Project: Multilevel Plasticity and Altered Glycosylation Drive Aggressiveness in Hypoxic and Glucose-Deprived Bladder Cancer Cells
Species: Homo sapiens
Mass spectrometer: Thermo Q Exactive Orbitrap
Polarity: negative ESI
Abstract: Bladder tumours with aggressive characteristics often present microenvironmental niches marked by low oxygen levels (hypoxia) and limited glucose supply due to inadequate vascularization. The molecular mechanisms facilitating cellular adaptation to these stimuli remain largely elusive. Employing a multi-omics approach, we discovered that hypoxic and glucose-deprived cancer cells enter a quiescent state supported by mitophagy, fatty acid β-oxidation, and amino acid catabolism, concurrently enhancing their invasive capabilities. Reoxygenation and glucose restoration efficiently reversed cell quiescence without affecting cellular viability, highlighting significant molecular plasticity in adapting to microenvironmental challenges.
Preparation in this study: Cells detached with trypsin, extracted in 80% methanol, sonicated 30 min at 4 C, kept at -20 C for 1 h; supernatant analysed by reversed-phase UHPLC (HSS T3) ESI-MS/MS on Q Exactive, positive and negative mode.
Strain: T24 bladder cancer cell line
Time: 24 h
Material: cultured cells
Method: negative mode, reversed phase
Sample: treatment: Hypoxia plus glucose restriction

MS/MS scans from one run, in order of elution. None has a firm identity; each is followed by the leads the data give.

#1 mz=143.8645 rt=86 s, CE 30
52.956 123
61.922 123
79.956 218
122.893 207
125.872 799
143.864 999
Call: Likely inorganic or metal-containing ion. (p = 0.80) The spectrum may be mixed.

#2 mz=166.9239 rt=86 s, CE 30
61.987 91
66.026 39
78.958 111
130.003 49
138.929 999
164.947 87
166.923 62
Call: Likely inorganic or metal-containing ion. (p = 0.80) The spectrum may be mixed.

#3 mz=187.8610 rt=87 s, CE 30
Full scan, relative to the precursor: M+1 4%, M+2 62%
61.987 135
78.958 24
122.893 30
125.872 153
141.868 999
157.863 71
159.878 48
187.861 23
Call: Likely inorganic or metal-containing ion. (p = 0.80)

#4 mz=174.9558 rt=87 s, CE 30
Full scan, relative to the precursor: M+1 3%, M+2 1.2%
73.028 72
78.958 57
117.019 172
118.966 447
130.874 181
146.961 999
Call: Reads as calcium adduct ion (CaC3H3O6-). (p = 0.89)

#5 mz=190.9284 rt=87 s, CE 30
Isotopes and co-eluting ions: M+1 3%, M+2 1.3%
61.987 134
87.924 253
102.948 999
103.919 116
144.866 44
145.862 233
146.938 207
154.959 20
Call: Likely inorganic or metal-containing ion. (p = 0.80)

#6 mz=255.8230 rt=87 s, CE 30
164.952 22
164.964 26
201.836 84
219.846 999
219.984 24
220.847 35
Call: Likely inorganic or metal-containing ion. (p = 0.80)

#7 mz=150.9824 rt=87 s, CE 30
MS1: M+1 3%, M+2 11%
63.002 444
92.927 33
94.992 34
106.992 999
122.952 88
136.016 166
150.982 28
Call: Ion formula probably C2H3N2O4S-. (p = 0.64)

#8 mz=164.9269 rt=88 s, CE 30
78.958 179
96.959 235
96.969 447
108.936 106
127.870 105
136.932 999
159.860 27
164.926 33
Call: Likely inorganic or metal-containing ion. (p = 0.80) The spectrum may be mixed.
